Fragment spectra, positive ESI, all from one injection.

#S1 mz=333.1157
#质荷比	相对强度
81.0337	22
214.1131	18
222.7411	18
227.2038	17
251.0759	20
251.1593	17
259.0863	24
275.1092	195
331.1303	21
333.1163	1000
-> Ion formula probably C12H22NaO9+. Observed at 2.2 min.
Peak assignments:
  333.1163 precursor
  275.1092 C10H20NaO7+ loss of C2H2O2
  251.0759 C9H15O8+ loss of C3H7NaO
  81.0337 C5H5O+

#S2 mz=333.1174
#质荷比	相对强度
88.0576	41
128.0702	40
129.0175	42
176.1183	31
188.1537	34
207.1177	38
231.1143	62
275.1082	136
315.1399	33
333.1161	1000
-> Low-mass fragments fit 128.0702 C6H10NO2+. Observed at 2.3 min.

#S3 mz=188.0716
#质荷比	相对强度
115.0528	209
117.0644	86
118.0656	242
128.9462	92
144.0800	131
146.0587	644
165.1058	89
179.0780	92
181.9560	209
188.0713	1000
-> Low-mass fragments fit 118.0656 C8H8N+. Observed at 2.3 min.

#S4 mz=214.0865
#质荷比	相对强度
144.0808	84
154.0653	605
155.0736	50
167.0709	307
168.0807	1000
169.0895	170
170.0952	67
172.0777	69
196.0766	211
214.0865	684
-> Likely formula C13H11NO2 ([M+H]+, ion C13H12NO2+). This scan alone may not settle the call. Observed at 2.3 min.
Peak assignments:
  214.0865 precursor
  196.0766 C13H10NO+ loss of H2O
  169.0895 C12H11N+•
  168.0807 C12H10N+ loss of CH2O2
  154.0653 C11H8N+ loss of C2H4O2
  144.0808 C10H10N+ loss of C3H2O2

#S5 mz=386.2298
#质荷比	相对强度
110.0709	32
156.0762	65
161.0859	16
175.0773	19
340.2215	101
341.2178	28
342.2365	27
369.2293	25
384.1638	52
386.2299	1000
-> Low-mass fragments fit 156.0762 C6H10N3O2+, 110.0709 C5H8N3+. Possible markers: 110.0709 (histidine immonium). Observed at 2.3 min.

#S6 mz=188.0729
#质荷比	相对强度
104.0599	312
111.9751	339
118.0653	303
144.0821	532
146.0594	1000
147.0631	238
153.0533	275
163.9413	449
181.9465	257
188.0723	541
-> Neutral losses: CO2 to 144.0821. Observed at 2.3 min.

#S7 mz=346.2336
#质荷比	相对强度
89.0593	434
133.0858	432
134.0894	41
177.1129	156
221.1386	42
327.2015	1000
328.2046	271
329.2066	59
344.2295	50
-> Low-mass fragments fit 133.0858 C6H13O3+, 89.0593 C4H9O2+. Possible markers: 133.0858 (polyethylene glycol unit), 89.0593 (polyethylene glycol unit). Observed at 2.4 min.

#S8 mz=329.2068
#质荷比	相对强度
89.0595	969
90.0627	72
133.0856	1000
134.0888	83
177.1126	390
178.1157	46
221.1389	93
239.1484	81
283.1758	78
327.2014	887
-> Low-mass fragments fit 133.0856 C6H13O3+, 89.0595 C4H9O2+. Possible markers: 133.0856 (polyethylene glycol unit), 89.0595 (polyethylene glycol unit). Observed at 2.4 min.

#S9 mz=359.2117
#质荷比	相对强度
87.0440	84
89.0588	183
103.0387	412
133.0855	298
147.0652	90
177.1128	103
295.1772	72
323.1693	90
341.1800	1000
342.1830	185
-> Reads as magnesium adduct ion (MgC17H35O4S+). Observed at 2.4 min.

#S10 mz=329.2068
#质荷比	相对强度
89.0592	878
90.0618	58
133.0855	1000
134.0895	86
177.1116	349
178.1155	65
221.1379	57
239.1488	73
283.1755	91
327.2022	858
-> Low-mass fragments fit 133.0855 C6H13O3+, 89.0592 C4H9O2+. Possible markers: 133.0855 (polyethylene glycol unit), 89.0592 (polyethylene glycol unit). Observed at 2.4 min.

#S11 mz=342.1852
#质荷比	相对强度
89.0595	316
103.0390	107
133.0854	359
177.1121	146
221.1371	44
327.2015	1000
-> Reads as magnesium adduct ion (MgC18H28N3S+). Observed at 2.4 min.

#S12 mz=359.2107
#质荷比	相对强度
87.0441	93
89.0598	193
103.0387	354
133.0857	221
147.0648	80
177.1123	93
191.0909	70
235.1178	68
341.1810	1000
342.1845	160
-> Reads as magnesium adduct ion (MgC17H35O4S+). Observed at 2.4 min.

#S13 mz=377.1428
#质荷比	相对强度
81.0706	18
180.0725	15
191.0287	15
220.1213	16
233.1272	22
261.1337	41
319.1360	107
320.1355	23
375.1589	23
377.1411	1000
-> Ion formula probably C14H26NaO10+. This scan alone may not settle the call. Observed at 2.4 min.

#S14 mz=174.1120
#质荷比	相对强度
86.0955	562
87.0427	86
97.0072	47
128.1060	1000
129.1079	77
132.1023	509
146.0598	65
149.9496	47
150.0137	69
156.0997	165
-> Ion formula probably C8H16NO3+. This scan alone may not settle the call. Observed at 2.4 min.

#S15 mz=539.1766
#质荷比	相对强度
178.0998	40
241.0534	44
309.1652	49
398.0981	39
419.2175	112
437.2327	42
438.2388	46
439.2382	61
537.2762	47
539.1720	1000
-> Unassigned. Observed at 2.5 min.

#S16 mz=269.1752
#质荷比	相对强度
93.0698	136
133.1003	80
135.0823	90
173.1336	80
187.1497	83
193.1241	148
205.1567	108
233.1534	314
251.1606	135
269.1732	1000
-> The ion is C15H25O4+. Observed at 2.5 min.

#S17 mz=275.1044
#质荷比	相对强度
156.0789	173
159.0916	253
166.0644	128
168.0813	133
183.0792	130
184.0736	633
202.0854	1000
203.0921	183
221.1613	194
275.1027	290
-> Low-mass fragments fit 168.0813 C12H10N+, 159.0916 C10H11N2+. Possible markers: 159.0916 (tryptophan immonium). Observed at 2.5 min.

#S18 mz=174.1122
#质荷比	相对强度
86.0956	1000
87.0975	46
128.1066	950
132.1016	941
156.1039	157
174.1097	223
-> Likely formula C8H15NO3 ([M+H]+, ion C8H16NO3+). This scan alone may not settle the call. Observed at 2.5 min.
Possible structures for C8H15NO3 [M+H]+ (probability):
  N-acetyl-l-leucine, CC(=O)NC(CC(C)C)C(=O)O, p=0.42
  N-Acetyl-allo-isoleucine, CCC(C)C(NC(C)=O)C(=O)O, p=0.08
  N-acetyl-d-norleucine, CCCCC(NC(C)=O)C(=O)O, p=0.03
  not listed, p=0.47
Peak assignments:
  132.1016 C6H14NO2+ loss of C2H2O
  128.1066 C7H14NO+ loss of CH2O2
  86.0956 C5H12N+ loss of C3H4O3

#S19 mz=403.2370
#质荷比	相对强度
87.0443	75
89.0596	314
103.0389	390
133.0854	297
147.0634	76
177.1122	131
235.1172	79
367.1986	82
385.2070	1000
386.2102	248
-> Reads as magnesium adduct ion (MgC14H36N4O6Na+). Observed at 2.5 min.

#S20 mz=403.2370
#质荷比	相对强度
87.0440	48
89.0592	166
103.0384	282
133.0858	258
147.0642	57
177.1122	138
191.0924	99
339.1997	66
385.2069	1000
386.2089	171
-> Reads as magnesium adduct ion (MgC14H36N4O6Na+). Observed at 2.6 min.

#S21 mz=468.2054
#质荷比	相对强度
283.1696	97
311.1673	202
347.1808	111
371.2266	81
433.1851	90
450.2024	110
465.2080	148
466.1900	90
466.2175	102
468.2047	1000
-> Not annotated. Observed at 2.6 min.

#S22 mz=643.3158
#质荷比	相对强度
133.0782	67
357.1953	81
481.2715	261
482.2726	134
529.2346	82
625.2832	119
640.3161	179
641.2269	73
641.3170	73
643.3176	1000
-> Ion formula probably C26H52NaO16+. This scan alone may not settle the call. Observed at 2.6 min.

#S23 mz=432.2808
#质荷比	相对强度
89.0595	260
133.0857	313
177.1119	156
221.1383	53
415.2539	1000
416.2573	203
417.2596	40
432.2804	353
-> [M+NH4]+ of C18H38O10, probably Nonaethylene glycol, OCCOCCOCCOCCOCCOCCOCCOCCOCCO. Observed at 2.6 min.
Possible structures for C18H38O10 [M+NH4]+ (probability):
  Nonaethylene glycol, OCCOCCOCCOCCOCCOCCOCCOCCOCCO, p=0.87
  not listed, p=0.13
Peak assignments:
  432.2804 precursor
  415.2539 C18H39O10+ loss of NH3
  221.1383 C10H21O5+ (*CCOCCOCCOCCOCCO)
  177.1119 C8H17O4+ (*CCOCCOCCOCCO)
  133.0857 C6H13O3+ (*CCOCCOCCO)
  89.0595 C4H9O2+ (*CCOCCO)

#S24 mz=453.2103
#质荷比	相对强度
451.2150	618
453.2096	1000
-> Ion formula probably C18H38KO10+. This ion alone may not settle the call. Observed at 2.6 min.

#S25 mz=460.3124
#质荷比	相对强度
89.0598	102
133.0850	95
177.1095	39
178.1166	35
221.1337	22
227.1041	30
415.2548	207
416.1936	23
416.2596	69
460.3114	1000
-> Neutral losses: C2H7N to 415.2548. Low-mass fragments fit 89.0598 C4H9O2+. Possible markers: 89.0598 (polyethylene glycol unit). Observed at 2.6 min.

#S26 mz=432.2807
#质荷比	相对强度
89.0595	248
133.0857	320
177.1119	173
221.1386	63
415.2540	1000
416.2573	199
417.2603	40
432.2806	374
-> [M+NH4]+ of C18H38O10, probably Nonaethylene glycol, OCCOCCOCCOCCOCCOCCOCCOCCOCCO. Observed at 2.6 min.
Possible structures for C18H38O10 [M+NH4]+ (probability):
  Nonaethylene glycol, OCCOCCOCCOCCOCCOCCOCCOCCOCCO, p=0.87
  not listed, p=0.13
Peak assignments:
  432.2806 precursor
  415.2540 C18H39O10+ loss of NH3
  221.1386 C10H21O5+ (*CCOCCOCCOCCOCCO)
  177.1119 C8H17O4+ (*CCOCCOCCOCCO)
  133.0857 C6H13O3+ (*CCOCCOCCO)
  89.0595 C4H9O2+ (*CCOCCO)

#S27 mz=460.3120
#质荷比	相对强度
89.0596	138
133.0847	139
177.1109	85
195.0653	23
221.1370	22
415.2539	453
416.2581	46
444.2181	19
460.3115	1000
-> Neutral losses: C2H7N to 415.2539. Low-mass fragments fit 89.0596 C4H9O2+. Possible markers: 89.0596 (polyethylene glycol unit). Observed at 2.6 min.

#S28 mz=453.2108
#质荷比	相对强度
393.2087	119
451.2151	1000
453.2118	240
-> Ion formula probably C18H38KO10+. This ion alone may not settle the call. Much of the strong signal is not assigned to this ion. Observed at 2.7 min.

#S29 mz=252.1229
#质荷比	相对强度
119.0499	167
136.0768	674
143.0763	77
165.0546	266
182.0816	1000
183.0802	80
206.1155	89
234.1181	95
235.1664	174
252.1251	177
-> Likely formula C13H17NO4 ([M+H]+, ion C13H18NO4+). This scan alone may not settle the call. Observed at 2.7 min.
Possible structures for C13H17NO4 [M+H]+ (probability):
  Tyr-C4:0, CCCC(=O)NC(Cc1ccc(O)cc1)C(=O)O, p=0.29
  CC(C)C(=O)NC(Cc1ccc(O)cc1)C(=O)O, p=0.07
  not listed, p=0.64
Peak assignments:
  252.1251 precursor
  182.0816 C9H12NO3+ loss of C4H6O
  165.0546 C9H9O3+ loss of C4H9NO
  119.0499 C8H7O+ loss of C5H11NO3

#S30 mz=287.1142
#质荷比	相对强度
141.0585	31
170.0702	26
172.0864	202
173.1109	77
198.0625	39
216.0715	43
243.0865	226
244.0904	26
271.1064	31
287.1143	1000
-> Ion formula probably C14H15N4O3+. Observed at 2.7 min.

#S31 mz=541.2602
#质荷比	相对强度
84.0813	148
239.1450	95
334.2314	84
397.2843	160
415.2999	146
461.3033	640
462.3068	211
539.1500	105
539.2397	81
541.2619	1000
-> Neutral losses: SO3 to 461.3033. Low-mass fragments fit 84.0813 C5H10N+. Possible markers: 84.0813 (lysine or pipecolate immonium). Observed at 2.7 min.

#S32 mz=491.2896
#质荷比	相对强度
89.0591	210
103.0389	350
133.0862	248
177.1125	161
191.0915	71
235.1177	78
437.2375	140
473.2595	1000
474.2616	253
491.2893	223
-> Low-mass fragments fit 133.0862 C6H13O3+, 103.0389 C4H7O3+, 89.0591 C4H9O2+. Possible markers: 133.0862 (polyethylene glycol unit), 89.0591 (polyethylene glycol unit). Observed at 2.8 min.

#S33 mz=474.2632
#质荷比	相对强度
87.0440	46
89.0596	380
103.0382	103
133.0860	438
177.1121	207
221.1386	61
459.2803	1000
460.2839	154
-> Low-mass fragments fit 133.0860 C6H13O3+, 89.0596 C4H9O2+. Possible markers: 133.0860 (polyethylene glycol unit), 89.0596 (polyethylene glycol unit). Observed at 2.8 min.

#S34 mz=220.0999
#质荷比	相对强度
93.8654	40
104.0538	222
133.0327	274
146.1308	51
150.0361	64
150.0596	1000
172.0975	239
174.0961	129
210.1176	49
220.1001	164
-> Ion formula probably C9H18NO3S+. The call may need more than this one scan. Observed at 2.8 min.

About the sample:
Species: Homo sapiens
MS platform: maXis impact HD
Material: stool (fecal swab)
Extract: 90% ethanol-water
Method: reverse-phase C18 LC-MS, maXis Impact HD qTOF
Dataset: American Gut Phase 1 - Metabolomics
MassIVE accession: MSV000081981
